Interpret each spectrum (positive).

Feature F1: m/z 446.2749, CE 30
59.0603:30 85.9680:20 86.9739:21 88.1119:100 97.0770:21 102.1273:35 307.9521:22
Fragments with one fitting formula: 102.1273 C6H16N+, 88.1119 C5H14N+, 59.0603 C2H7N2+. The spectrum may be mixed. RT 16.1 min.

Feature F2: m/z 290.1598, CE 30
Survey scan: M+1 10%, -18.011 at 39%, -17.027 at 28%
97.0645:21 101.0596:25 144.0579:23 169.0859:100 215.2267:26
C13H24NO6+; most likely C13H20O6 as [M+NH4]+. No structure assigned. This scan alone may not settle the call. RT 16.1 min.
Peak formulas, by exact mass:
  97.0645: C6H9O+
  101.0596: C5H9O2+
  169.0859: C9H13O3+

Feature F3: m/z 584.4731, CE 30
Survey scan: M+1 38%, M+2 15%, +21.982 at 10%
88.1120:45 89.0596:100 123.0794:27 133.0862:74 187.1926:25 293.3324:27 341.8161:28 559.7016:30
Best ion formula, uncertain: C30H66NO9+. RT 16.1 min.
Peak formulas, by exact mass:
  89.0596: C4H9O2+
  123.0794: C8H11O+
  133.0862: C6H13O3+

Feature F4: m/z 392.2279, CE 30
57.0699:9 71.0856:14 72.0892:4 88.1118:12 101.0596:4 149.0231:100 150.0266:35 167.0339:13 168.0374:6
Best ion formula, uncertain: C18H34NO8+. This spectrum alone may not be enough to confirm it. The spectrum may be mixed. RT 16.1 min.
Peak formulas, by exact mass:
  57.0699: C4H9+
  71.0856: C5H11+
  101.0596: C5H9O2+
  149.0231: C8H5O3+
  167.0339: C8H7O4+

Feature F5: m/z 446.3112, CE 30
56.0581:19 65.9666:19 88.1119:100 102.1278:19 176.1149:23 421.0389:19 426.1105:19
Fragments with one fitting formula: 102.1278 C6H16N+, 88.1119 C5H14N+. Ranked ion formulas (unconfirmed): C23H44NO7+ (39% of fragment height). The spectrum may be mixed. RT 16.1 min.

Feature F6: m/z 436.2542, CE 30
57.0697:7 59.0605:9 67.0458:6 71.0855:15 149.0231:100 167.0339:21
Fragments with one fitting formula: 71.0855 C5H11+, 59.0605 C2H7N2+, 57.0697 C4H9+. The spectrum may be mixed. RT 16.1 min.

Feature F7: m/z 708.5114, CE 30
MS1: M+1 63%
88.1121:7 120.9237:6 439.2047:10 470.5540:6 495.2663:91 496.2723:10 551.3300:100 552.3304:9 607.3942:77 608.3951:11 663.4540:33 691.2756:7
Mass differences fit C2H7N to 663.4540. Fragments with one fitting formula: 88.1121 C5H14N+. RT 16.1 min.

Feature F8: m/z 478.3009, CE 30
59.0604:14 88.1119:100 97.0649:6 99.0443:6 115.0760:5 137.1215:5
Fragments with one fitting formula: 99.0443 C5H7O2+, 97.0649 C6H9O+, 88.1119 C5H14N+, 59.0604 C2H7N2+. The spectrum may be mixed. RT 16.1 min.

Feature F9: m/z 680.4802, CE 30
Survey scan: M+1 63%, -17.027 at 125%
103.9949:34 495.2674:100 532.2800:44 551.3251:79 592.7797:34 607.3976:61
Best ion formula, uncertain: C42H67NO4P+. This scan alone may not settle the call. RT 16.1 min.

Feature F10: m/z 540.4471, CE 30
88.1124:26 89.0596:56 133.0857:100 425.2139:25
Best ion formula, uncertain: C28H62NO8+. The spectrum may be mixed. RT 16.1 min.

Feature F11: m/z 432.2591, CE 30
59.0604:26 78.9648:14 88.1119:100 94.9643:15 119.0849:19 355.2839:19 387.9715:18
Fragments with one fitting formula: 119.0849 C9H11+, 88.1119 C5H14N+, 59.0604 C2H7N2+. The spectrum may be mixed. RT 16.1 min.

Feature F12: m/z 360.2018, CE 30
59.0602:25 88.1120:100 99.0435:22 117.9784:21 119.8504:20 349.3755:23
Best ion formula, uncertain: C17H30NO7+. Another ion of the same compound would help confirm this. The spectrum may be mixed. RT 16.1 min.
Peak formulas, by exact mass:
  88.1120: C5H14N+
  99.0435: C5H7O2+

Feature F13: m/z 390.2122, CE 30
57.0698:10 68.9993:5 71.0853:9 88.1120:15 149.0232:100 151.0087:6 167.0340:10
Fragments with one fitting formula: 88.1120 C5H14N+, 71.0853 C5H11+, 57.0698 C4H9+. The spectrum may be mixed. RT 16.1 min.

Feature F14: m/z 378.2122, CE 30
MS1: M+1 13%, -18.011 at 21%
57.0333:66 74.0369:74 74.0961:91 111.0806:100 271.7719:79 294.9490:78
Ion formula C17H32NO8+; adduct and structure open. This scan alone may not settle the call. RT 16.1 min.
Peak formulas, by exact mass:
  57.0333: C3H5O+
  111.0806: C7H11O+

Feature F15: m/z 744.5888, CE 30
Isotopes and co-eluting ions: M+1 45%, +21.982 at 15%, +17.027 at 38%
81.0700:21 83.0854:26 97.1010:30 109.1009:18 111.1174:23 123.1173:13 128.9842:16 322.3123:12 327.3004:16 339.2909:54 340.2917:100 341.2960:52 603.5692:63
Best ion formula, uncertain: C42H83NO7P+. RT 16.1 min.
Peak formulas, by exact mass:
  81.0700: C6H9+
  83.0854: C6H11+
  97.1010: C7H13+
  109.1009: C8H13+
  111.1174: C8H15+
  123.1173: C9H15+
  339.2909: C24H37N+•
  603.5692: C40H75O3+

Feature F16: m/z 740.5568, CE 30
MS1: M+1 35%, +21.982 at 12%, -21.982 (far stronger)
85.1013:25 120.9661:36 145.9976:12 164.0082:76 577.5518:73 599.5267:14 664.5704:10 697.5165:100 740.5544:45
Best ion formula, uncertain: C40H80NNaO7P+. RT 16.1 min.
Peak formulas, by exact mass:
  85.1013: C6H13+
  145.9976: C2H6NNaO3P+
  164.0082: C2H8NNaO4P+
  577.5518: C36H74NaO3+
  740.5544: C40H80NNaO7P+ (precursor)

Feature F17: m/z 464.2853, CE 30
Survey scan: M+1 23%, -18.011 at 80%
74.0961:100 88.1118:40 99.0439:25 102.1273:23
Best ion formula, uncertain: C22H42NO9+. Another ion of the same compound would help confirm this. RT 16.1 min.
Peak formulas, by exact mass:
  74.0961: C4H12N+
  88.1118: C5H14N+
  99.0439: C5H7O2+
  102.1273: C6H16N+

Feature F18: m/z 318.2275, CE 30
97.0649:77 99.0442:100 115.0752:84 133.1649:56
Best ion formula, uncertain: C16H32NO5+. This scan alone may not settle the call. The spectrum may be mixed. RT 16.1 min.
Peak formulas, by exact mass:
  97.0649: C6H9O+
  99.0442: C5H7O2+
  115.0752: C6H11O2+

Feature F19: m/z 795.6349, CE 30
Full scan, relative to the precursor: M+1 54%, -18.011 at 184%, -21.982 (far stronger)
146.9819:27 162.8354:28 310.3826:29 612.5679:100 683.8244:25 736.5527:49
A weak lead: SM 39:1;O2, C44H89N2O6P, [M+Na]+. RT 16.1 min.

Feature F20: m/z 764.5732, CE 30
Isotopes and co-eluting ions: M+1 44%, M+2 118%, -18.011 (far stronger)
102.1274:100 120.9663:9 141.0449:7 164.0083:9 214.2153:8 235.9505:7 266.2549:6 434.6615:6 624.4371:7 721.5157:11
Fragments with one fitting formula: 141.0449 C9H5N2+, 102.1274 C6H16N+. RT 16.1 min.

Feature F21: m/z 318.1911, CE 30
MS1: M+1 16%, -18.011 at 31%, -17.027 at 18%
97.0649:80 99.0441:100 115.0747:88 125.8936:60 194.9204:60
Best ion formula, uncertain: C15H28NO6+. RT 16.1 min.
Peak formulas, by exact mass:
  97.0649: C6H9O+
  99.0441: C5H7O2+
  115.0747: C6H11O2+

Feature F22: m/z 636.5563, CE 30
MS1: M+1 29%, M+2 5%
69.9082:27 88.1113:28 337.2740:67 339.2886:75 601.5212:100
Ion formula C39H74NO5+; adduct and structure open. Likely class: Glycerolipids. RT 16.1 min.
Peak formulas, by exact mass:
  337.2740: C21H37O3+
  339.2886: C21H39O3+

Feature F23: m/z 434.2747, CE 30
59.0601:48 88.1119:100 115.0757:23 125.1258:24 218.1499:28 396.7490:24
Fragments with one fitting formula: 88.1119 C5H14N+, 59.0601 C2H7N2+. The spectrum may be mixed. RT 16.1 min.

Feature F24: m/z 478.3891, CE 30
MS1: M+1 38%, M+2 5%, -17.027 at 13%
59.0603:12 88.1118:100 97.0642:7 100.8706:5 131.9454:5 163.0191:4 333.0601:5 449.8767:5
Best ion formula, uncertain: C29H52NO4+. This scan alone may not settle the call. RT 16.1 min.
Peak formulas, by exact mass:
  88.1118: C5H14N+
  97.0642: C6H9O+

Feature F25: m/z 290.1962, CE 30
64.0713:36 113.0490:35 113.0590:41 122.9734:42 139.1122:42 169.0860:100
Best ion formula, uncertain: C14H28NO5+. This scan alone may not settle the call. Some main peaks are unassigned, so the spectrum may be mixed. The spectrum may be mixed. RT 16.1 min.

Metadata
Organism: Caenorhabditis elegans
Acquired on: Thermo Orbitrap ID-X Tribrid
Study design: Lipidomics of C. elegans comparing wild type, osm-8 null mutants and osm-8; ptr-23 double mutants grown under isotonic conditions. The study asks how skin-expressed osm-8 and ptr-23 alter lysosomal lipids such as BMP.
Material: whole worms (day 1 adults)
Medium: NGM plates with OP50, 51 mM NaCl
Time: day 1 adult
Genotype: osm-8(dr170) mutant
Method: positive mode lipidomics, C18
Study: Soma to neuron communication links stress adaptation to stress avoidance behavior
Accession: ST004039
